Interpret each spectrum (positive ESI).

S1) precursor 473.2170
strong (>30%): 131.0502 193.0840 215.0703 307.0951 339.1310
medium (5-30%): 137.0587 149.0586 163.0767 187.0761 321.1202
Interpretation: Best ion formula, uncertain: C26H33O8+. This scan alone may not settle the call. It comes off at 5.5 min.

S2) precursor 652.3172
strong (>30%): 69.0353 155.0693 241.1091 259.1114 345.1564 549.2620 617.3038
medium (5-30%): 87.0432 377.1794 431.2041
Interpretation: Fragments: 345.1564 C16H25O8+, 259.1114 C19H15O+, 241.1091 C12H17O5+, 155.0693 C8H11O3+. Best ion formula, uncertain: C29H50NO15+. Class: Carboxylic acids and derivatives. It comes off at 5.3 min.

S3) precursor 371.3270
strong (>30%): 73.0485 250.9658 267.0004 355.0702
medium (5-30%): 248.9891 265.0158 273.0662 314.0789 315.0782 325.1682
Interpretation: Reads as siloxane background ion. It comes off at 5.3 min.

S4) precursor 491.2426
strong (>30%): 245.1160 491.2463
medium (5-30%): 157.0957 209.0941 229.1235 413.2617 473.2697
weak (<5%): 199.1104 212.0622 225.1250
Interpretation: Likely formula C30H34O6 ([M+H]+, ion C30H35O6+). Class: Prenol lipids. This scan alone may not settle the call. It comes off at 5.3 min.

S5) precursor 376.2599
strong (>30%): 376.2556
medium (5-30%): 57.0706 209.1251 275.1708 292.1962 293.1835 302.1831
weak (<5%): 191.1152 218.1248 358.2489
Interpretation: Neutral losses: H2O to 358.2489. Fragments with one fitting formula: 57.0706 C4H9+. It comes off at 5.4 min.

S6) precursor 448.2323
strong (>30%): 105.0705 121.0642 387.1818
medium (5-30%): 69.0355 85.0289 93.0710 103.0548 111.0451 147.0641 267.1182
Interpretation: Fragments with one fitting formula: 105.0705 C8H9+, 103.0548 C8H7+, 93.0710 C7H9+, 85.0289 C4H5O2+. It comes off at 5.5 min.

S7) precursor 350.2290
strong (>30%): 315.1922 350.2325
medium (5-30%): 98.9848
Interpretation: Neutral losses: H2O + NH3 to 315.1922. Best ion formula, uncertain: C18H33NNaO4+. Another ion of the same compound would help confirm this. It comes off at 5.5 min.

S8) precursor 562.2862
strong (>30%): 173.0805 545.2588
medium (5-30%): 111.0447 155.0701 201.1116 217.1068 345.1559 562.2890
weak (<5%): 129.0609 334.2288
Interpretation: Neutral losses: NH3 to 545.2588. Fragments: 545.2588 C26H41O12+, 345.1559 C16H25O8+, 217.1068 C10H17O5+, 173.0805 C8H13O4+, 155.0701 C8H11O3+, 111.0447 C6H7O2+. Best ion formula, uncertain: C26H44NO12+. It comes off at 5.2 min.

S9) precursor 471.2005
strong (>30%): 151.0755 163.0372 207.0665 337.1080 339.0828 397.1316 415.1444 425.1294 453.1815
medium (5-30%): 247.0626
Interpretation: Best ion formula, uncertain: C26H31O8+. This scan alone may not settle the call. It comes off at 5.5 min.

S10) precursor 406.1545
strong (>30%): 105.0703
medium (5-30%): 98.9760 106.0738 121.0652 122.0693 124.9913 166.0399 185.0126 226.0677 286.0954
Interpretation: Fragments with one fitting formula: 105.0703 C8H9+. It comes off at 5.4 min.

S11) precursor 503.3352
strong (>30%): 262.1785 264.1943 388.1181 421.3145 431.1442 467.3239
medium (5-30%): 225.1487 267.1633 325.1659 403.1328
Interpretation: Best ion formula, uncertain: C30H47O6+. This scan alone may not settle the call. It comes off at 5.2 min.

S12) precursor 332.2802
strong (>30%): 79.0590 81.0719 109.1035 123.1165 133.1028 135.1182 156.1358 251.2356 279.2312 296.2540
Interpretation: The ion is C18H38NO4+. This scan alone may not settle the call. It comes off at 5.6 min.

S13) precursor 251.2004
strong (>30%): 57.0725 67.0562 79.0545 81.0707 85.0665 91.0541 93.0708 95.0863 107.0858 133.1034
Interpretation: Fragment formulas: 107.0858 C8H11+, 95.0863 C7H11+, 93.0708 C7H9+, 91.0541 C7H7+, 81.0707 C6H9+, 79.0545 C6H7+. The ion is C16H27O2+. It comes off at 5.2 min.

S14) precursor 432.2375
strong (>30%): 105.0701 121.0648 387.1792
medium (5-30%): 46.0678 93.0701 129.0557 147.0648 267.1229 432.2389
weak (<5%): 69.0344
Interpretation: Neutral losses: C2H7N to 387.1792. Main product ions: 387.1792 C22H27O6+, 267.1229 C14H19O5+, 121.0648 C8H9O+, 105.0701 C8H9+. Best ion formula, uncertain: C24H34NO6+. It comes off at 5.5 min.

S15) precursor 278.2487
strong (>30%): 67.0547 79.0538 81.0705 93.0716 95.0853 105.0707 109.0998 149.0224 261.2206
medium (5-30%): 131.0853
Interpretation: Neutral losses: NH3 to 261.2206. Peaks explained: 261.2206 C18H29O+, 109.0998 C8H13+, 95.0853 C7H11+, 81.0705 C6H9+, 79.0538 C6H7+, 67.0547 C5H7+. Probably FA 18:3 amide, C18H31NO, as [M+H]+. It comes off at 5.5 min.

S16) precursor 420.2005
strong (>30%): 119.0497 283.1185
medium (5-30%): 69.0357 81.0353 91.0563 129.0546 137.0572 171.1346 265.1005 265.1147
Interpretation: Fragment formulas: 283.1185 C14H19O6+, 129.0546 C6H9O3+, 119.0497 C8H7O+. Likely formula C22H26O7 ([M+NH4]+, ion C22H30NO7+). It comes off at 5.3 min.

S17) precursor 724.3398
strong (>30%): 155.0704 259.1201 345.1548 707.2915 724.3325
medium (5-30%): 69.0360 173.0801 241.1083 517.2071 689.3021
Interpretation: Neutral losses: H2O + NH3 to 689.3021. The ion is C32H54NO17+. Class: Carboxylic acids and derivatives. This scan alone may not settle the call. It comes off at 5.2 min.

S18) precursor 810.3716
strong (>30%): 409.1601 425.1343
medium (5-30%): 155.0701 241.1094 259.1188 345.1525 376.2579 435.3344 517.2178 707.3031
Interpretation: [M+NH4]+ of C36H56O19; best candidate, uncertain: CC(O)CC(=O)OC(C)CC(=O)OC(C)CC(=O)OC(C)CC(=O)OC(C)CC(=O)OC(C)CC(=O)OC(C)CC(=O)OC(C)CC(=O)OC(C)CC(=O)O. This scan alone may not settle the call. It comes off at 5.4 min.
Ranked candidates for C36H56O19 [M+NH4]+: CC(O)CC(=O)OC(C)CC(=O)OC(C)CC(=O)OC(C)CC(=O)OC(C)CC(=O)OC(C)CC(=O)OC(C)CC(=O)OC(C)CC(=O)OC(C)CC(=O)O: 0.67 | not listed: 0.33

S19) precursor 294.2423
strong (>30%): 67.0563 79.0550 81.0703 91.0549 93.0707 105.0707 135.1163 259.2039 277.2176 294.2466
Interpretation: Neutral losses: NH3 to 277.2176, H2O + NH3 to 259.2039. Ranked ion formulas (unconfirmed): C18H32NO2+ 0.89. If C18H32NO2+: fragments: 277.2176 C18H29O2+, 91.0549 C7H7+, 81.0703 C6H9+. It comes off at 5.3 min.

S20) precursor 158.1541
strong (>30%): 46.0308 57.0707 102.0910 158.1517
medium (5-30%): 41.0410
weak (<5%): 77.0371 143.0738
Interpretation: Neutral losses: C4H8 to 102.0910. Fragments with one fitting formula: 57.0707 C4H9+. It comes off at 5.2 min.

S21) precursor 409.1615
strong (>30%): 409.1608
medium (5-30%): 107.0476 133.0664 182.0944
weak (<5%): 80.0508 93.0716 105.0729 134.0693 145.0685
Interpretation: Likely formula C22H26O6 ([M+Na]+, ion C22H26NaO6+). Another ion of the same compound would help confirm this. It comes off at 5.2 min.

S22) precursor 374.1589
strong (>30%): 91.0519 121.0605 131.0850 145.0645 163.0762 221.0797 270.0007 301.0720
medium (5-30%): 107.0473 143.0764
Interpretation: Main product ions: 301.0720 C16H13O6+, 221.0797 C12H13O4+, 163.0762 C10H11O2+, 145.0645 C10H9O+. Best ion formula, uncertain: C20H24NO6+. It comes off at 5.2 min.

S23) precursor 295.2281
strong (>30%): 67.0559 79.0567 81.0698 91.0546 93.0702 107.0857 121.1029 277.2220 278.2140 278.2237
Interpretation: Fragments with one fitting formula: 107.0857 C8H11+, 93.0702 C7H9+, 91.0546 C7H7+. Possible markers: 91.0546 (benzyl or tropylium). It comes off at 5.2 min.

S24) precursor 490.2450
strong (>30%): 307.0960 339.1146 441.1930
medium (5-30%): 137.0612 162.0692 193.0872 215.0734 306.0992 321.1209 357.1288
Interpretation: Main product ions: 441.1930 C25H29O7+, 306.0992 C15H16NO6+, 193.0872 C11H13O3+, 137.0612 C8H9O2+. The ion is C26H36NO8+. It comes off at 5.5 min.

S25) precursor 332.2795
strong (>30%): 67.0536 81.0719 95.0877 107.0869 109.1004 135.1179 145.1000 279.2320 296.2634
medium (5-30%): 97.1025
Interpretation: Main product ions: 279.2320 C18H31O2+, 107.0869 C8H11+, 67.0536 C5H7+. Best ion formula, uncertain: C18H38NO4+. It comes off at 5.2 min.

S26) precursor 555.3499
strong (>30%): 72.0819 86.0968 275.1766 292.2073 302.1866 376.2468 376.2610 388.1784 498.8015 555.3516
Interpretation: Fragments with one fitting formula: 86.0968 C5H12N+, 72.0819 C4H10N+. Possible markers: 86.0968 (leucine or isoleucine immonium). It comes off at 5.4 min.

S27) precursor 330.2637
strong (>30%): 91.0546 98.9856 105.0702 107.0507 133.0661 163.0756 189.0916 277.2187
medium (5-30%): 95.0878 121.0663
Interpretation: Fragments: 277.2187 C18H29O2+, 163.0756 C10H11O2+, 133.0661 C9H9O+, 107.0507 C7H7O+, 105.0702 C8H9+, 91.0546 C7H7+. Best ion formula, uncertain: C18H36NO4+. It comes off at 5.5 min.

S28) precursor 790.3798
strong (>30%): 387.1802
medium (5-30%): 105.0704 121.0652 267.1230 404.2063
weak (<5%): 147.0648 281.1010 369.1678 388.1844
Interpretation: Likely formula C22H26O6 ([2M+NH4]+, ion C44H56NO12+). Another ion of the same compound would help confirm this. It comes off at 5.4 min.

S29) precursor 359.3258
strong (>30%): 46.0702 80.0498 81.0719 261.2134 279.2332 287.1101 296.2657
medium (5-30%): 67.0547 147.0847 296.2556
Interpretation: Best ion formula, uncertain: C20H43N2O3+. This spectrum alone may not be enough to confirm it. Some main peaks are unassigned, so the spectrum may be mixed. It comes off at 5.3 min.

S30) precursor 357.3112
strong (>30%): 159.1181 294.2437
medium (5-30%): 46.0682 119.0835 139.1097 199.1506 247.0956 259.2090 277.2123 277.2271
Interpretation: Fragment formulas: 294.2437 C18H32NO2+, 277.2271 C17H29N2O+, 159.1181 C12H15+. Best ion formula, uncertain: C20H41N2O3+. It comes off at 5.3 min.

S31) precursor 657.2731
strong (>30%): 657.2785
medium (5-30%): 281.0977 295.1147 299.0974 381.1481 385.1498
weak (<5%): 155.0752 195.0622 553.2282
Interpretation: Likely formula C29H46O15 ([M+Na]+, ion C29H46NaO15+). Class: Carboxylic acids and derivatives. Another ion of the same compound would help confirm this. It comes off at 5.3 min.

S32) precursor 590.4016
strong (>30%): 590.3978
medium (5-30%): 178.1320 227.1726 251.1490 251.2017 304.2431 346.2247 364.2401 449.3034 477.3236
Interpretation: Likely formula C30H51N7O5 ([M+H]+, ion C30H52N7O5+). This scan alone may not settle the call. It comes off at 5.2 min.

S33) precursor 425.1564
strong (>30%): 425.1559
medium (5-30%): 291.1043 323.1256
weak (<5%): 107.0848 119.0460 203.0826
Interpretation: Fragments: 291.1043 C19H15O3+, 119.0460 C6H8NaO+. Best ion formula, uncertain: C22H26NaO7+. It comes off at 5.3 min.

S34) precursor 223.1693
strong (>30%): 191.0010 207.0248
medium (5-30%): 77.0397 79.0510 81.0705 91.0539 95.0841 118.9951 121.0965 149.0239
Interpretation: Fragments: 95.0841 C7H11+, 91.0539 C7H7+, 81.0705 C6H9+, 77.0397 C6H5+. Best ion formula, uncertain: C14H23O2+. Some main peaks are unassigned, so the spectrum may be mixed. It comes off at 5.3 min.

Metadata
Instrument: TripleTOF 5600
Run details: run type: pooled QC; method: positive mode, TripleTOF 5600
Data set: Nitrogen deposition soil samples
